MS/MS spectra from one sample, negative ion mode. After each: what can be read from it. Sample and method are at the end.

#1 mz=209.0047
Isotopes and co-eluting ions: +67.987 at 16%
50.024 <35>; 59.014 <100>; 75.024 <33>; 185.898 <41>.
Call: Probably not a sample metabolite as such: salt cluster ion, C5H7O6Na2-. A better scan would help confirm this. Eluted at 9.5 min. Collision energy 77.

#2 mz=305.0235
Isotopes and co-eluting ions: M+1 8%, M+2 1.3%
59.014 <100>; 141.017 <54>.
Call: Probably not a sample metabolite as such: salt cluster ion, C8H12O8Na3-. A better scan would help confirm this. Eluted at 9.5 min. Collision energy 77.

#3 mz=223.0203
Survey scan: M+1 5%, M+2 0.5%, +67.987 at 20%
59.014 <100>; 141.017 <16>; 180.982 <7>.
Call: Probably not a sample metabolite as such: salt cluster ion, C6H9O6Na2-. Eluted at 9.5 min. Collision energy 77.

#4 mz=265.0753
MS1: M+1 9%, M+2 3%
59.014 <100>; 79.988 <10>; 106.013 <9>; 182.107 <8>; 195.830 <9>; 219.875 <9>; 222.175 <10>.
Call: Best ion formula, uncertain: C10H17O6S-. A better scan would help confirm this. Eluted at 9.5 min. Collision energy 77.
Annotated peaks: 59.014 C2H3O2-

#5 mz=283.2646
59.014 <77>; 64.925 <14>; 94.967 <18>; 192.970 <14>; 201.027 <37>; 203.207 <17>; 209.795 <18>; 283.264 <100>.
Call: Ion C18H35O2-, likely [M-H]- of C18H36O2; structure open. The spectrum may be mixed. Eluted at 9.5 min. Collision energy 77.

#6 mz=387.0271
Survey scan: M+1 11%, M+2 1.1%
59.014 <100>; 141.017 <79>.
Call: Probably not a sample metabolite as such: salt cluster ion, C10H15O10Na4-. Eluted at 9.5 min. Collision energy 77.

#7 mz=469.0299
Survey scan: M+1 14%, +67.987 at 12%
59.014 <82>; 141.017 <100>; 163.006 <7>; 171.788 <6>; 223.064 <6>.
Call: Probably not a sample metabolite as such: salt cluster ion, C12H18O12Na5-. A better scan would help confirm this. Eluted at 9.5 min. Collision energy 77.

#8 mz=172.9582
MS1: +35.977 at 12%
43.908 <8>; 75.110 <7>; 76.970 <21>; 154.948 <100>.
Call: Reads as inorganic or metal-containing ion. Eluted at 9.5 min. Collision energy 77.

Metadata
Sample origin: Escherichia coli
Mass spectrometer: Thermo Orbitrap Exploris 240
Material: bacterial cell pellet
Dose: 4x MIC
Strain: clinical isolate
Time: 2 h
Study: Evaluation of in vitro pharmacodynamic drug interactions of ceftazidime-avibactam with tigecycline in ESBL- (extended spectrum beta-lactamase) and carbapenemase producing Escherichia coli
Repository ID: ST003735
